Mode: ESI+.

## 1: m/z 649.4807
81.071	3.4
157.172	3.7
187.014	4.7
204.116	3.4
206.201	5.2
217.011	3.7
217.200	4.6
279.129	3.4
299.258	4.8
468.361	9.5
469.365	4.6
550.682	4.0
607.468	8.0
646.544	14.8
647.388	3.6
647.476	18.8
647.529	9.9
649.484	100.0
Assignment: Losses from the precursor: C2H2O to 607.468. By mass alone: 81.071 C6H9+. Retention 13.5 min.

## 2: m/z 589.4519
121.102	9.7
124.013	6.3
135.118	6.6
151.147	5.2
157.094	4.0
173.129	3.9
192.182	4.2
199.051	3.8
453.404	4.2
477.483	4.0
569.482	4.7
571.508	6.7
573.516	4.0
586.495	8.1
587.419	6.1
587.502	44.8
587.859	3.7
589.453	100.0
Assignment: By mass alone: 151.147 C11H19+, 121.102 C9H13+. Retention 14.0 min.

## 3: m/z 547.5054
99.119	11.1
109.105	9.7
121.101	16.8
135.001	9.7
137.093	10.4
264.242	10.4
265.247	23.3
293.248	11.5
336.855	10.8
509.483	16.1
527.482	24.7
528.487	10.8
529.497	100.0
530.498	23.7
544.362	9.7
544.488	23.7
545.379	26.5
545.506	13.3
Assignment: Losses from the precursor: H2O to 529.497. Formula candidates: C36H67O3+ (39% of fragment height). Top candidate: [M+H]+ of C36H66O3. Assuming C36H67O3+: fragments: 529.497 C36H65O2+, 293.248 C19H33O2+, 121.101 C9H13+. Retention 14.3 min.

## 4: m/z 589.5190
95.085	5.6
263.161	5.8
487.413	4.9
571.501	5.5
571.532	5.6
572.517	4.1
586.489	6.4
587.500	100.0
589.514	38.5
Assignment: Best ion formula, uncertain: C38H69O4+. This scan alone may not settle the call. Retention 14.4 min.

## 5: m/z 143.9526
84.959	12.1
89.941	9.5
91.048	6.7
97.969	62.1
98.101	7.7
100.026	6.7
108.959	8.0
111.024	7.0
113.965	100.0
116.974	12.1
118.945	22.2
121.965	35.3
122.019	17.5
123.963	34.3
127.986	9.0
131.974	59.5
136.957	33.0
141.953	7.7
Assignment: Likely inorganic or metal-containing ion. Retention 15.0 min.

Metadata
Organism: Mus musculus
Mass spectrometer: maXis
Study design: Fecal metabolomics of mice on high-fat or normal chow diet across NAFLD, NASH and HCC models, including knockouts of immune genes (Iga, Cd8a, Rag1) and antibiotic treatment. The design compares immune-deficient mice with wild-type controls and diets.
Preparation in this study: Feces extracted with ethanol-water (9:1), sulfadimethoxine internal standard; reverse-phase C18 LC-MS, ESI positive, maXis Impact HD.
Antibiotics: none
Strain: C57Bl/6
Treatment: high-fat diet
Extract: ethanol-water (9:1)
Health: FVB, NASH driven HCC
Material: feces
Time: 5 months
Method: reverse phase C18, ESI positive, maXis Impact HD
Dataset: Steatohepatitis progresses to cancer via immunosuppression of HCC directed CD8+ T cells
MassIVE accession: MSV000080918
